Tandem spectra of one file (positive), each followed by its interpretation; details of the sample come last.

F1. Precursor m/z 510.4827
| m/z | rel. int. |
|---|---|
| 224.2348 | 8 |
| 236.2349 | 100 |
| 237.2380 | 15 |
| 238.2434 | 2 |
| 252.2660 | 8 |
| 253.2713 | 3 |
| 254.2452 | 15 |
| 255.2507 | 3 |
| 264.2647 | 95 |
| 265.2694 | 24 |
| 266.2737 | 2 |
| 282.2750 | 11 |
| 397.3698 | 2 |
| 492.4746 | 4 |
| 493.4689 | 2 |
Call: Tentative composition C32H64NO3+. A better scan would help confirm this. Some main peaks are unassigned, so the spectrum may be mixed. Observed at 9.2 min.

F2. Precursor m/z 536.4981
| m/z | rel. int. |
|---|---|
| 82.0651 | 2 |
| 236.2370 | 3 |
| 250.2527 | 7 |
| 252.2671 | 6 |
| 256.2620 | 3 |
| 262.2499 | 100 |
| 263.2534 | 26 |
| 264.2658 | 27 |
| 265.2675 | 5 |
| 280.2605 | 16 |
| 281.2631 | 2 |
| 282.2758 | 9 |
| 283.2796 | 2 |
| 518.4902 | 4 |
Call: A weak lead: Cer 34:2;O2, C34H65NO3, [M+H]+. Confidence 0.54. Observed at 9.2 min.
Fragment ions: 250.2527 C17H32N+; 252.2671 C17H34N+; 262.2499 C18H32N+; 264.2658 C18H34N+; 280.2605 C18H34NO+; 282.2758 C18H36NO+

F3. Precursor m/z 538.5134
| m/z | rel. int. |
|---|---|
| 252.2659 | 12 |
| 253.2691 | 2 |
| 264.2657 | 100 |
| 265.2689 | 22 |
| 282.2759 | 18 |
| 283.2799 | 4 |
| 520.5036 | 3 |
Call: A weak lead: Cer 34:1;O2, C34H67NO3, [M+H]+. A better scan would help confirm this. Confidence 0.50. Observed at 9.5 min.
Fragment ions: 252.2659 C17H34N+; 264.2657 C18H34N+; 282.2759 C18H36NO+

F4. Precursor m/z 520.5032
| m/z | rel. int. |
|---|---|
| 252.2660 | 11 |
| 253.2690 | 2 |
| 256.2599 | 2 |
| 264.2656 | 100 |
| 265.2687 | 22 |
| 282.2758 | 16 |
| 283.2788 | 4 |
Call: Probably Cer 34:1;O2, C34H67NO3, as [M+H-H2O]+. Confidence 0.76. Observed at 9.5 min.
Fragment ions: 252.2660 C17H34N+; 264.2656 C18H34N+; 282.2758 C18H36NO+

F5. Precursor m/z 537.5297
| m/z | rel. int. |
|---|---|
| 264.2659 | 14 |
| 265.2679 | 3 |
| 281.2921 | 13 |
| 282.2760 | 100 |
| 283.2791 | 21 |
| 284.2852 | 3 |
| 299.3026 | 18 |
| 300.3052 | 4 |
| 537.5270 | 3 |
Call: Tentative composition C34H69N2O2+. Confidence 0.63. Observed at 9.7 min.
Ranked candidates for C34H68N2O2 [M+H]+: N-[2-(hexadecanoylamino)ethyl]hexadecanamide, CCCCCCCCCCCCCCCC(=O)NCCNC(=O)CCCCCCCCCCCCCCC: 33%; N-(2-aminoethyl)-N-hexadecanoylhexadecanamide, CCCCCCCCCCCCCCCC(=O)N(CCN)C(=O)CCCCCCCCCCCCCCC: 4%; not listed: 63%
Fragment ions: 264.2659 C18H34N+; 281.2921 C18H37N2+; 282.2760 C18H36NO+; 299.3026 C18H39N2O+

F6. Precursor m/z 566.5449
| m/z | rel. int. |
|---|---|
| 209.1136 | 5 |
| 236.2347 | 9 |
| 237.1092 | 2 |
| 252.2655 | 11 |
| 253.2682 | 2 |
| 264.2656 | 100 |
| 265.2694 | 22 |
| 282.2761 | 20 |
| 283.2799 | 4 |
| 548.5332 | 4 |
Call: A weak lead: Cer 36:1;O2, C36H71NO3, [M+H]+. Confidence 0.66. Observed at 9.9 min.
Fragment ions: 236.2347 C16H30N+; 252.2655 C17H34N+; 264.2656 C18H34N+; 282.2761 C18H36NO+; 548.5332 C36H70NO2+ (H2O lost)

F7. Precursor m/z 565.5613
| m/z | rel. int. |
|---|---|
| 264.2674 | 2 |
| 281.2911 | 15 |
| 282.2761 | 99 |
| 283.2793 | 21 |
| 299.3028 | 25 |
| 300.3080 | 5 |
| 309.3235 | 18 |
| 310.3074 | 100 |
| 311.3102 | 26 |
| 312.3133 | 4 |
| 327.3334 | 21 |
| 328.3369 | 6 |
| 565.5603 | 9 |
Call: Likely N-[2-(hexadecanoylamino)ethyl]octadecanamide, CCCCCCCCCCCCCCCCCC(=O)NCCNC(=O)CCCCCCCCCCCCCCC or a close isomer (C36H72N2O2, [M+H]+). Class: Fatty Acyls. Confidence 0.73. Observed at 10.1 min.
Ranked candidates for C36H72N2O2 [M+H]+: N-[2-(hexadecanoylamino)ethyl]octadecanamide, CCCCCCCCCCCCCCCCCC(=O)NCCNC(=O)CCCCCCCCCCCCCCC: 73%; not listed: 27%
Fragment ions: 282.2761 C18H36NO+; 299.3028 C18H39N2O+; 309.3235 C20H41N2+; 310.3074 C20H40NO+; 327.3334 C20H43N2O+; 565.5603 C36H73N2O2+ (precursor)

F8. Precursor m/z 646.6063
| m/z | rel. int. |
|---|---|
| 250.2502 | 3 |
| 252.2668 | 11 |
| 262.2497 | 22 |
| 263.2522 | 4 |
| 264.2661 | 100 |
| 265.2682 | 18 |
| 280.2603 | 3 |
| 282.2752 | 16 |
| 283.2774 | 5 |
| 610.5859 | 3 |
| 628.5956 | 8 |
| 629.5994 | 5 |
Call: A weak lead: Cer 42:3;O2, C42H79NO3, [M+H]+. Confidence 0.50. Observed at 10.3 min.
Fragment ions: 252.2668 C17H34N+; 262.2497 C18H32N+; 264.2661 C18H34N+; 282.2752 C18H36NO+; 628.5956 C42H78NO2+ (H2O lost)

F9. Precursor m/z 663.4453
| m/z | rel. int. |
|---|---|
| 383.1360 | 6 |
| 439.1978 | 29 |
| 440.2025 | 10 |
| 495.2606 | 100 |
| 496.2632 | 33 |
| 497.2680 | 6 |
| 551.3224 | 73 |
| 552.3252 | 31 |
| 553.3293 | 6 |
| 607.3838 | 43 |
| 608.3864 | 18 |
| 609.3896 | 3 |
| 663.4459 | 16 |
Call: Likely Tris(2,4-di-tert-butylphenyl)phosphate, CC(C)(C)c1ccc(OP(=O)(Oc2ccc(C(C)(C)C)cc2C(C)(C)C)Oc2ccc(C(C)(C)C)cc2C(C)(C)C)c(C(C)(C)C)c1 (C42H63O4P, [M+H]+). Class: Organic phosphoric acids and derivatives. Confidence 0.84. Observed at 10.4 min.
Ranked candidates for C42H63O4P [M+H]+: Tris(2,4-di-tert-butylphenyl)phosphate, CC(C)(C)c1ccc(OP(=O)(Oc2ccc(C(C)(C)C)cc2C(C)(C)C)Oc2ccc(C(C)(C)C)cc2C(C)(C)C)c(C(C)(C)C)c1: 84%; not listed: 16%
Fragment ions: 383.1360 C22H24O4P+; 439.1978 C26H32O4P+; 495.2606 C30H40O4P+; 551.3224 C34H48O4P+; 607.3838 C38H56O4P+ (C4H8 lost); 663.4459 C42H64O4P+ (precursor)

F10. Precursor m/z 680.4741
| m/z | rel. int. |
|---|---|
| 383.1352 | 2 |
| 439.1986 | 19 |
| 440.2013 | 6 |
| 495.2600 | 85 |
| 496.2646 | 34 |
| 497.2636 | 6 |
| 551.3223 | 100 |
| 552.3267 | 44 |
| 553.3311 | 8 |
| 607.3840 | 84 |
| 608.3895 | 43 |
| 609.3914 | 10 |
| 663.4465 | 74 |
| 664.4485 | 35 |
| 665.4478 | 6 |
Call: Tentative composition C42H67NO4P+. Class: Organic phosphoric acids and derivatives. Confidence 0.75. Observed at 10.4 min.
Fragment ions: 439.1986 C26H32O4P+; 495.2600 C30H40O4P+; 551.3223 C34H48O4P+; 607.3840 C38H56O4P+ (C4H11N lost); 608.3895 C37H55NO4P+ (C5H12 lost); 663.4465 C42H64O4P+ (NH3 lost)

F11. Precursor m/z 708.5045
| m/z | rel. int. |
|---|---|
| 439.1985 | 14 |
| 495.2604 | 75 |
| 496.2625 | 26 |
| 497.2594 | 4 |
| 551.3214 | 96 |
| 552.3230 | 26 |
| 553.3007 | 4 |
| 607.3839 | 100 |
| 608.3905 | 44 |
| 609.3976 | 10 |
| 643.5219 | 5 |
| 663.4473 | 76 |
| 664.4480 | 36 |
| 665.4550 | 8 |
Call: Precursor loses C2H7N to 663.4473. Tentative formulas, best first: C40H70NO9+, score 0.16. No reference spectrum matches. Observed at 10.4 min.

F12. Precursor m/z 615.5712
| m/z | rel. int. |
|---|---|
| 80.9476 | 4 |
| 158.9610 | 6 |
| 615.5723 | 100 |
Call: The ion is C38H76N2NaO2+. Another ion of the same compound would help confirm this. Observed at 10.6 min.

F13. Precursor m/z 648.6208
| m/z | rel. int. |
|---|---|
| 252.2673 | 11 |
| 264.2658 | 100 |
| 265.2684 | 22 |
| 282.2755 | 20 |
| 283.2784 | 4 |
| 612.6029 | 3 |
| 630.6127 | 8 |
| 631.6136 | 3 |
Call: A weak lead: Cer 42:2;O2, C42H81NO3, [M+H]+. Confidence 0.61. Observed at 10.6 min.
Fragment ions: 252.2673 C17H34N+; 264.2658 C18H34N+; 282.2755 C18H36NO+; 630.6127 C42H80NO2+ (H2O lost)

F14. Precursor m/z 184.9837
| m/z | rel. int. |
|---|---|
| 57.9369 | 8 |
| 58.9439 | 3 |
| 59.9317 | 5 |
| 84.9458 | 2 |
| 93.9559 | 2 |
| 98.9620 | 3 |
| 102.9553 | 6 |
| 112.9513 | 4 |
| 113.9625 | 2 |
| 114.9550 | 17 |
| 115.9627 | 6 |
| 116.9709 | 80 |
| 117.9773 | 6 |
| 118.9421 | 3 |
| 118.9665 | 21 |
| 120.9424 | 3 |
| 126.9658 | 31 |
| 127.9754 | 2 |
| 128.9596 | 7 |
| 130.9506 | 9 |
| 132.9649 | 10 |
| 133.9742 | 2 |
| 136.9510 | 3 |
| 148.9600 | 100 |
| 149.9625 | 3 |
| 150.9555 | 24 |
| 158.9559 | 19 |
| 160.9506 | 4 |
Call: Reads as inorganic or metal-containing ion. Confidence 0.80. Observed at 12.2 min.

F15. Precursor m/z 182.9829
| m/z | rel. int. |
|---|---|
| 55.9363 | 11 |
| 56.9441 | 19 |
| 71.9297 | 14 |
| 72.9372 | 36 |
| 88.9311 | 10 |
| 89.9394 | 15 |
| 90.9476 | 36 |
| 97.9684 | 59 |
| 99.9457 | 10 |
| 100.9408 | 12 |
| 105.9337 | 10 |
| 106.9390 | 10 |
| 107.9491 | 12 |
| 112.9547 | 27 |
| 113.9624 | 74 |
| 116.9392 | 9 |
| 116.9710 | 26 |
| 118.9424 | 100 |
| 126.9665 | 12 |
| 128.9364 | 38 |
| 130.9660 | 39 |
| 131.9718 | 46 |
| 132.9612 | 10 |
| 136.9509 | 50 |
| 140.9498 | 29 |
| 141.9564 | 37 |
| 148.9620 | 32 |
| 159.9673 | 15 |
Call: Reads as inorganic or metal-containing ion. Confidence 0.80. Observed at 12.3 min.

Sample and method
Sample origin: Homo sapiens
MS platform: impact
Clinical group: inflammatory bowel disease
Material: intestinal biopsy
Accession: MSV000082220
